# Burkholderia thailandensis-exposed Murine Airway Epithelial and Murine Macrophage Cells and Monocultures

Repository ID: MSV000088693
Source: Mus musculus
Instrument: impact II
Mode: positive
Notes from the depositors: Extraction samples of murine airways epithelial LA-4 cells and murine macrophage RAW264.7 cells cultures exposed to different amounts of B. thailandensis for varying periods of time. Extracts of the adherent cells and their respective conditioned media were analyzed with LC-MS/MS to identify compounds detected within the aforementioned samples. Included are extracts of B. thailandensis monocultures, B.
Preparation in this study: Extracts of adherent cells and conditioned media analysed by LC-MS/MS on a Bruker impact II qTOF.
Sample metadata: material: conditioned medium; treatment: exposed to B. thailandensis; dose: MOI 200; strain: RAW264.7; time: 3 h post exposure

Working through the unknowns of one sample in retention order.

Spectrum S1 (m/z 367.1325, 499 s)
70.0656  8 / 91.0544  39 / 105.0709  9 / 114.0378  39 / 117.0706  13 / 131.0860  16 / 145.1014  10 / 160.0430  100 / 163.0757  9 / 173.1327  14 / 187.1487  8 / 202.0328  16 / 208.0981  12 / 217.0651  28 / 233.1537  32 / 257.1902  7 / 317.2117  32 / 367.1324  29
Likely COC(=O)C(NC(=O)Cc1ccccc1)C1NC(C(=O)O)C(C)(C)S1 (C17H22N2O5S, [M+H]+).
Structure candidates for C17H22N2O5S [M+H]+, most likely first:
- COC(=O)C(NC(=O)Cc1ccccc1)C1NC(C(=O)O)C(C)(C)S1 (73%)
- other (27%)
Peak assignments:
- 367.1324 = C17H23N2O5S+ precursor
- 233.1537 = C15H21O2+ (loss of C2H2N2O3S)
- 208.0981 = C11H14NO3+ (*C(NC(=O)Cc1ccccc1)C(=O)OC)
- 202.0328 = C11H8NOS+ (loss of C6H15NO4)
- 187.1487 = C14H19+ (loss of C3H4N2O5S)
- 173.1327 = C13H17+ (loss of C4H6N2O5S)
- 163.0757 = C10H11O2+
- 160.0430 = C6H10NO2S+ (*C1NC(C(=O)O)C(C)(C)S1)
- 145.1014 = C11H13+
- 131.0860 = C10H11+
- 117.0706 = C9H9+
- 114.0378 = C5H8NS+
- 105.0709 = C8H9+
- 91.0544 = C7H7+ benzyl/tropylium
- 70.0656 = C4H8N+

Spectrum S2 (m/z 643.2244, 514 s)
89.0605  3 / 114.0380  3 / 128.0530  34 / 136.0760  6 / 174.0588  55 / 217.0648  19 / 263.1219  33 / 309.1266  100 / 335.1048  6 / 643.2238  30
Best ion formula, uncertain: C31H39N4O7S2+.
Peak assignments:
- 643.2238 = C31H39N4O7S2+ precursor
- 309.1266 = C15H21N2O3S+
- 263.1219 = C14H19N2OS+
- 174.0588 = C7H12NO2S+
- 136.0760 = C8H10NO+
- 128.0530 = C6H10NS+

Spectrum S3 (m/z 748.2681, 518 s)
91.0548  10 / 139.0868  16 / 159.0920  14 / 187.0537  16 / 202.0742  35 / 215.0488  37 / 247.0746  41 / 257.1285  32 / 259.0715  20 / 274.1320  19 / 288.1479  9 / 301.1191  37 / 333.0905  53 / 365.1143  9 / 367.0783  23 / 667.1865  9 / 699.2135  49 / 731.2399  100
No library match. Ranked ion formulas (unconfirmed): C40H43N3NaO8S+ (100% of fragment height); C31H41F3N5O13+ (100% of fragment height); C37H42N5O10S+ (100% of fragment height). Mass differences fit NH3 to 731.2399. Fragments with one fitting formula: 159.0920 C10H11N2+, 139.0868 C7H11N2O+, 91.0548 C7H7+.

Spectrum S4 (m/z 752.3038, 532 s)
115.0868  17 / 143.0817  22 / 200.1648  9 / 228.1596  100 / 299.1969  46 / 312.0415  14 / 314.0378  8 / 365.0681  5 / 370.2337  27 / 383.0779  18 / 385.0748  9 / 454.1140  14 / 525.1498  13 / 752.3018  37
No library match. Ranked ion formulas (unconfirmed): C39H50N3O8S2+ (100% of fragment height). Fragments with one fitting formula: 143.0817 C6H11N2O2+, 115.0868 C5H11N2O+.

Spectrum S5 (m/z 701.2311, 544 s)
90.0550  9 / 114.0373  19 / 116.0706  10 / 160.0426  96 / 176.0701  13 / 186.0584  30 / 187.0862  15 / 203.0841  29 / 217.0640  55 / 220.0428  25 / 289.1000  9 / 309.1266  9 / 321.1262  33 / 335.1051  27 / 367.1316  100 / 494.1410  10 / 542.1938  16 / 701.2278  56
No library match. Ranked ion formulas (unconfirmed): C33H38FN4O10S+ (100% of fragment height). Top candidate: [M+H]+ of C33H37FN4O10S. Under C33H38FN4O10S+: fragments: 220.0428 C11H10NO2S+, 203.0841 C8H12FN2O3+, 187.0862 C11H11N2O+, 186.0584 C8H12NO2S+, 160.0426 C6H10NO2S+, 116.0706 C5H10NO2+, 114.0373 C5H8NS+, 90.0550 C3H8NO2+.

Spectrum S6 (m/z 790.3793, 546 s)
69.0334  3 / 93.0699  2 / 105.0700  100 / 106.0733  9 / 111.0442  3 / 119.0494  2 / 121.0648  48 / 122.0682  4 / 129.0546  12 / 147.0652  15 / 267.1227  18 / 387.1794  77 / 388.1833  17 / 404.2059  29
C44H56NO12+; most likely C22H26O6 as [2M+NH4]+. No structure assigned. This ion alone may not settle the call.
Peak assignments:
- 387.1794 = C22H27O6+
- 267.1227 = C14H19O5+
- 147.0652 = C6H11O4+
- 129.0546 = C6H9O3+
- 121.0648 = C8H9O+
- 105.0700 = C8H9+

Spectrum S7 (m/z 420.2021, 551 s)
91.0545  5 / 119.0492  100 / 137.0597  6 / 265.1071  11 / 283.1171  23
C22H30NO7+; most likely C22H26O7 as [M+NH4]+. No structure assigned.
Peak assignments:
- 283.1171 = C14H19O6+ (loss of C8H11NO)
- 265.1071 = C14H17O5+ (loss of C8H13NO2)
- 137.0597 = C8H9O2+
- 119.0492 = C8H7O+
- 91.0545 = C7H7+

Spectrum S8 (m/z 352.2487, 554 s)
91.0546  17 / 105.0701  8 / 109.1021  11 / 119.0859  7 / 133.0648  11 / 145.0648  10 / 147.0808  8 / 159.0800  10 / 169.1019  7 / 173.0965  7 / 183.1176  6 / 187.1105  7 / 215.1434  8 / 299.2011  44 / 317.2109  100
[M+NH4]+ of C20H30O4; best candidate, uncertain: Prostaglandin J2, CCCCCC(O)C=CC1C(=O)C=CC1CC=CCCCC(=O)O.
Structure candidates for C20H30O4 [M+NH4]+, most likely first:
- Prostaglandin J2, CCCCCC(O)C=CC1C(=O)C=CC1CC=CCCCC(=O)O (68%)
- other (32%)
Peak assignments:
- 317.2109 = C20H29O3+ (loss of H2O + NH3)
- 299.2011 = C20H27O2+ (loss of 2 H2O + NH3)
- 183.1176 = C14H15+ (loss of C6H19NO4)
- 173.0965 = C12H13O+ (loss of C8H21NO3)
- 169.1019 = C13H13+ (loss of C7H21NO4)
- 159.0800 = C11H11O+ (loss of C9H23NO3)
- 147.0808 = C10H11O+
- 145.0648 = C10H9O+
- 133.0648 = C9H9O+
- 119.0859 = C9H11+
- 109.1021 = C8H13+
- 105.0701 = C8H9+
- 91.0546 = C7H7+
